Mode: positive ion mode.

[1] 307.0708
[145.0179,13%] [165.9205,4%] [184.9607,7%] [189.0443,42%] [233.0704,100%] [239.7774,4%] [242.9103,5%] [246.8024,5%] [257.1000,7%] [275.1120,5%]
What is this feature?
Precursor loses C2H2O3 to 233.0704, C6H10O5 to 145.0179. Retention 5.8 min.

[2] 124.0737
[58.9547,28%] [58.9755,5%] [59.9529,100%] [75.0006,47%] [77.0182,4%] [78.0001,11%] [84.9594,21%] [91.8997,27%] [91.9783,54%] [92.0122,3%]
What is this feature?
Best ion formula, uncertain: C5H11NNaO+. This ion alone may not settle the call. Some main peaks are unassigned, so the spectrum may be mixed. Retention 5.9 min.

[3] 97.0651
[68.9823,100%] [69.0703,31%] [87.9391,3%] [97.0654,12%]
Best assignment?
Best ion formula, uncertain: C6H9O+. Some main peaks are unassigned, so the spectrum may be mixed. Retention 6.1 min.

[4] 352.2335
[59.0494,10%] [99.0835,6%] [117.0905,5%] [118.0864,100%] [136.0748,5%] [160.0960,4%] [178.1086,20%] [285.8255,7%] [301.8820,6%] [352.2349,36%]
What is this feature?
Formula candidates: C16H34NO7+, score 0.41. Retention 6.2 min.

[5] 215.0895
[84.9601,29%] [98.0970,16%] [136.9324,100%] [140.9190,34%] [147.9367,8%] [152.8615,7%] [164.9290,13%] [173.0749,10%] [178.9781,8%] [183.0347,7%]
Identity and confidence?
No confident match or formula. Retention 6.5 min.

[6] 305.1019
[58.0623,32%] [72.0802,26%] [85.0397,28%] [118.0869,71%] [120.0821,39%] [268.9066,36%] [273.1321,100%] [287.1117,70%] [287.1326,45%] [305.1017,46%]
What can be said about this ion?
Not annotated. Retention 6.6 min.

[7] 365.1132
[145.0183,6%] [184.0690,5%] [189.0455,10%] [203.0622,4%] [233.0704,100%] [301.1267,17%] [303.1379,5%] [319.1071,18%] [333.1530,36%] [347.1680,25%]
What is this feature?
Precursor loses CH2O2 to 319.1071, C5H8O4 to 233.0704. Retention 6.7 min.

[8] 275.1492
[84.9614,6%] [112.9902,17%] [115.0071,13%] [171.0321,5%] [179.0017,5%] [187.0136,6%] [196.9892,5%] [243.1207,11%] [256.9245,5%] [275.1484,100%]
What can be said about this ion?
No annotation. Retention 6.7 min.

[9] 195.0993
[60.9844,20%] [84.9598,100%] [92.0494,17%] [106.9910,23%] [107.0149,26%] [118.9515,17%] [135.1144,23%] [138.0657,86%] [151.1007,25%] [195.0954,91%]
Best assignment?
Not annotated. Retention 7.2 min.

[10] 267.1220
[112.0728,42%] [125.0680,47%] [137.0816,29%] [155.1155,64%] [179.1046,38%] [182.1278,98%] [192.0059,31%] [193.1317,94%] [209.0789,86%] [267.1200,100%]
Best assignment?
No annotation. Retention 7.2 min.

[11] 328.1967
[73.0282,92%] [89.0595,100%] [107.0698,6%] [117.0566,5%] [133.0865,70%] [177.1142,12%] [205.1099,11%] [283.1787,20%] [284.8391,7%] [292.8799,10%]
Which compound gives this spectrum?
[M+NH4]+ of C13H26O8, probably O=COCCOCCOCCOCCOCCOCCO. Estimated probability 0.73. Retention 7.3 min.
Peaks: m/z 177.1142 C11H15NO+•; m/z 133.0865 C6H13O3+ (piece *CCOCCOCCO); m/z 107.0698 C4H11O3+; m/z 89.0595 C4H9O2+ (piece *CCOCCO); m/z 73.0282 C3H5O2+
Structure candidates for C13H26O8 [M+NH4]+, most likely first: O=COCCOCCOCCOCCOCCOCCO: 0.73; none of these: 0.27

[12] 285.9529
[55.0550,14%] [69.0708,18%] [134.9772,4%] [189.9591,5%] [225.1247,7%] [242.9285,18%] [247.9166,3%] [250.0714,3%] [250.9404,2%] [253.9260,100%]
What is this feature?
Reads as inorganic or metal-containing ion. Estimated probability 0.65. Retention 7.3 min.

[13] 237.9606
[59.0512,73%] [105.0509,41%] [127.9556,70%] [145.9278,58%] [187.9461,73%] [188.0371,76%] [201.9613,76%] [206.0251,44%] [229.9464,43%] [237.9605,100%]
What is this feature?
Best ion formula, uncertain: C7H5NNaO3S2+. This ion alone may not settle the call. Some main peaks are unassigned, so the spectrum may be mixed. Retention 7.3 min.

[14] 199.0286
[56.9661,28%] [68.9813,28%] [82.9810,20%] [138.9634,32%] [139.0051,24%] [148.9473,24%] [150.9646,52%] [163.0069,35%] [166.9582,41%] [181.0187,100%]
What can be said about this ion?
Precursor loses H2O to 181.0187, 2 H2O to 163.0069. Retention 7.3 min.

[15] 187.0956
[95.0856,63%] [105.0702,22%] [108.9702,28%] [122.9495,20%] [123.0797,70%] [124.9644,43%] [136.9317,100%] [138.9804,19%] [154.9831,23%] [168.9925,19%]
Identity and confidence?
Precursor loses CH2O2 + H2O to 123.0797. Retention 7.5 min.

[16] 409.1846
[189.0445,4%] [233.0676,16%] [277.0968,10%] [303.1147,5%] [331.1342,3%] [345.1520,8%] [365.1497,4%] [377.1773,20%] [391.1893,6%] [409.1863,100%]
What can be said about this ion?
Composition C16H34KO9+; not identified further. This ion alone may not settle the call. Retention 7.5 min.

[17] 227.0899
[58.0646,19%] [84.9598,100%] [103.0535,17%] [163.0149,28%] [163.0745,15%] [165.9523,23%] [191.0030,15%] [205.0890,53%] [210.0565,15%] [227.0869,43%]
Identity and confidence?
Unassigned. Retention 7.6 min.

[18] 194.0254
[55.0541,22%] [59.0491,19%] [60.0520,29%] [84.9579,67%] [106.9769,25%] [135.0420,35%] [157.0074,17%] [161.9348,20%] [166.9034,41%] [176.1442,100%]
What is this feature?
Unknown. Retention 7.6 min.

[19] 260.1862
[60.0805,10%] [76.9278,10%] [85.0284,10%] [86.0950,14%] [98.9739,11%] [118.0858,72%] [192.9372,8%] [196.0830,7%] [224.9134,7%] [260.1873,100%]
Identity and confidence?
Best ion formula, uncertain: C13H26NO4+. Estimated probability 0.78. Retention 7.6 min.
Peaks: m/z 260.1873 C13H26NO4+ (precursor); m/z 118.0858 C5H12NO2+; m/z 85.0284 C4H5O2+; m/z 60.0805 C3H10N+

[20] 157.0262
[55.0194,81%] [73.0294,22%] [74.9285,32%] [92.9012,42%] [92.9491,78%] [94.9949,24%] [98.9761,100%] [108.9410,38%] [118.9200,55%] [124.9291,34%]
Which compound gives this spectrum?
Reads as inorganic or metal-containing ion. Estimated probability 0.65. Retention 7.6 min.

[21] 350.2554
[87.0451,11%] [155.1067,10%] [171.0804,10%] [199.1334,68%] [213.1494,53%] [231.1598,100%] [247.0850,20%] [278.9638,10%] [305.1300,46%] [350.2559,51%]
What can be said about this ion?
Formula candidates: C17H36NO6+, score 0.14. Retention 7.7 min.

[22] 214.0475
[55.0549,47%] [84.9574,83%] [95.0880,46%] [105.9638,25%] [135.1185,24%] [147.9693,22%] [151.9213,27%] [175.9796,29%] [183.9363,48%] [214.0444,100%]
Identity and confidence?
Reads as inorganic or metal-containing ion. Estimated probability 0.65. Retention 7.7 min.

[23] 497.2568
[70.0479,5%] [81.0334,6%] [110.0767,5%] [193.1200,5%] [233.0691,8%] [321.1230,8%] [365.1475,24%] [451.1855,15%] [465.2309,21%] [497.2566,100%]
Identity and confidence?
Precursor loses CH4O to 465.2309. Retention 8.1 min.

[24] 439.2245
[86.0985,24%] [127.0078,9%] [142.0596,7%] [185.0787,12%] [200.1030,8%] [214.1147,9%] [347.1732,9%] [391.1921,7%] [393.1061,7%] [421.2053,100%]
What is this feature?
Not annotated. Retention 8.1 min.

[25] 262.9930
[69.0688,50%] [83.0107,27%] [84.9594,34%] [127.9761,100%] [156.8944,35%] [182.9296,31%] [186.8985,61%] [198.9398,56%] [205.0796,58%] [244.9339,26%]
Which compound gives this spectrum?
Reads as inorganic or metal-containing ion. Estimated probability 0.65. Retention 8.4 min.

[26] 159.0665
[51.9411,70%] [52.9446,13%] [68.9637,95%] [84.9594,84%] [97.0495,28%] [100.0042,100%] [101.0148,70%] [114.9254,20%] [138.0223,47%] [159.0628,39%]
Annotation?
Best ion formula, uncertain: C7H11O4+. This scan alone may not settle the call. Some main peaks are unassigned, so the spectrum may be mixed. Retention 8.6 min.

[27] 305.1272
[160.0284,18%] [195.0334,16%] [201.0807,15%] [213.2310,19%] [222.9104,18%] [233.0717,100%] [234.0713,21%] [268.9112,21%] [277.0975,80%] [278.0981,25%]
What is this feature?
No confident match or formula. Retention 8.8 min.

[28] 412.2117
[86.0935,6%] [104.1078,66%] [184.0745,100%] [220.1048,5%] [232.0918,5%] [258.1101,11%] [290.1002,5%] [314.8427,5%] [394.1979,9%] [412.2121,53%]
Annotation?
Tentatively the lipid LPC 9:1;O (C17H34NO8P, [M+H]+). Estimated probability 0.72. Retention 8.8 min.
Peaks: m/z 412.2121 C17H35NO8P+ (precursor); m/z 394.1979 C17H33NO7P+ (loss of H2O); m/z 290.1002 C8H21NO8P+; m/z 258.1101 C8H21NO6P+; m/z 184.0745 C5H15NO4P+; m/z 104.1078 C5H14NO+

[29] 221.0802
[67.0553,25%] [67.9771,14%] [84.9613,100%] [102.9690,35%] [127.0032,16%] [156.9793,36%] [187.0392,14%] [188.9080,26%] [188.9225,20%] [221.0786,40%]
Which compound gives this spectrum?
No annotation. Retention 8.9 min.

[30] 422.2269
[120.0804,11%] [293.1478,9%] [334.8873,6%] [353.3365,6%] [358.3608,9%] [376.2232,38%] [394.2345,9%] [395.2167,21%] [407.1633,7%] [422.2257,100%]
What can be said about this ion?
Precursor loses HCN to 395.2167. Retention 8.9 min.

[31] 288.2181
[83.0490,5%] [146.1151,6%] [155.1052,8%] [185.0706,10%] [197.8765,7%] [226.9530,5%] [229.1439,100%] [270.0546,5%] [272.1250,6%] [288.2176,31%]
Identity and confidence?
Best ion formula, uncertain: C15H30NO4+. Estimated probability 0.88. Retention 9.0 min.
Peaks: m/z 288.2176 C15H30NO4+ (precursor); m/z 229.1439 C12H21O4+ (loss of C3H9N); m/z 83.0490 C5H7O+

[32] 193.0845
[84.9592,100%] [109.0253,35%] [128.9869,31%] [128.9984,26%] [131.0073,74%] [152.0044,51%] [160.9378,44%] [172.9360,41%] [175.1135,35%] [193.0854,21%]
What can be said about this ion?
Unknown. Retention 9.0 min.

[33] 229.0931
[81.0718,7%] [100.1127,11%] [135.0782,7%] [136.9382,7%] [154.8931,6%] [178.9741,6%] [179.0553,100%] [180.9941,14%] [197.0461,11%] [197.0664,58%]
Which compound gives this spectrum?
Precursor loses CH4O to 197.0664. Retention 9.1 min.

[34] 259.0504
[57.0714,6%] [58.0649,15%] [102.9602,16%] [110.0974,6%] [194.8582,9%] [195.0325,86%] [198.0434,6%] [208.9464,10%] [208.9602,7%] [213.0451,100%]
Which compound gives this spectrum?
Precursor loses CH2O2 to 213.0451. Retention 9.1 min.

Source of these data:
Source: Mus musculus
MS platform: 6545 Q-TOF LC/MS
Study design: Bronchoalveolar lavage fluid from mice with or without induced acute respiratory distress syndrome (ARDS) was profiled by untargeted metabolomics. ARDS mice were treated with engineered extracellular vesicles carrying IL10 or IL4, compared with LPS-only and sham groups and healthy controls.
Latitude and longitude as deposited: 40.00 N, 83.02 W
Treatment: sham (no EV treatment)
Material: bronchoalveolar lavage fluid
Health: ARDS model
Extract: chloroform-methanol-water (1:3:1)
Title: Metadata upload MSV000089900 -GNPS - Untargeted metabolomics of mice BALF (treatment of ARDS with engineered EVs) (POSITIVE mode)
